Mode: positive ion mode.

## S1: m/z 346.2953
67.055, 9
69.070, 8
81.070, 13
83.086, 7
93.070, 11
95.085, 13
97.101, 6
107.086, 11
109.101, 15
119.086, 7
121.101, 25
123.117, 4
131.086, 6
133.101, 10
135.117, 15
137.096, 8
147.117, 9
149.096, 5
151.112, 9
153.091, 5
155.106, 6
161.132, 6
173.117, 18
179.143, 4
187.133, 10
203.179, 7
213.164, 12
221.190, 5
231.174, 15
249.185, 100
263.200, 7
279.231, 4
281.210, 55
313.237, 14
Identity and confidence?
Ion formula C19H40NO4+; adduct and structure open. This scan alone may not settle the call. Much of the strong signal is not assigned to this ion. RT = 5.1 min

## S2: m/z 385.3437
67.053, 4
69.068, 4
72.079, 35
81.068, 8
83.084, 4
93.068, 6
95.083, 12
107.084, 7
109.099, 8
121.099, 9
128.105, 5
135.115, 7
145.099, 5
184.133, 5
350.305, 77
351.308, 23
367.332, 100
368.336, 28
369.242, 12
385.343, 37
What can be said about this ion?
Precursor loses H2O to 367.332, H2O + NH3 to 350.305. Formula: undetermined. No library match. RT = 4.3 min

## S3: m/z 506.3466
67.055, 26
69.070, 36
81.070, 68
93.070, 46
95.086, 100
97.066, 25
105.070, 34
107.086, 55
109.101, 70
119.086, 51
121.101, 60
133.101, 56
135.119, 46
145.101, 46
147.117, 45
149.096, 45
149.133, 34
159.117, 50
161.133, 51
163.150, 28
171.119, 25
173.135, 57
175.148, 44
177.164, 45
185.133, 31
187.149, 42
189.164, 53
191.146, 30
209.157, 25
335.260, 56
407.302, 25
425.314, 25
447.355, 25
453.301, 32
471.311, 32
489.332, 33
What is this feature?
Precursor loses H2O + NH3 to 471.311. Tentative formulas, best first: C29H48NO6+ 0.58. Under C29H48NO6+: main product ions: 471.311 C29H43O5+, 453.301 C29H41O4+, 335.260 C21H35O3+, 189.164 C14H21+, 187.149 C14H19+, 185.133 C14H17+, 177.164 C13H21+, 175.148 C13H19+, 161.133 C12H17+, 159.117 C12H15+, 149.133 C11H17+, 149.096 C10H13O+, 147.117 C11H15+, 145.101 C11H13+, 133.101 C10H13+, 119.086 C9H11+, 109.101 C8H13+, 107.086 C8H11+, 105.070 C8H9+, 97.066 C6H9O+, 95.086 C7H11+, 93.070 C7H9+, 81.070 C6H9+, 69.070 C5H9+, 67.055 C5H7+. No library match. RT = 4.6 min

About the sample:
Sample origin: Mus musculus
Instrument: Q-Exactive
Preparation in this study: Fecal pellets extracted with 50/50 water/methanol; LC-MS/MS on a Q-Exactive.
This injection: treatment: room air control; material: feces; latitude and longitude as deposited: 32.84 N, 117.26 W; cage: 8; dose: 6 weeks; extract: 50/50 water/methanol; genotype: LDLR knockout; setting: On counter; medium: high-fat diet; time: collection 1
Title: Mouse Fecal Metabolites
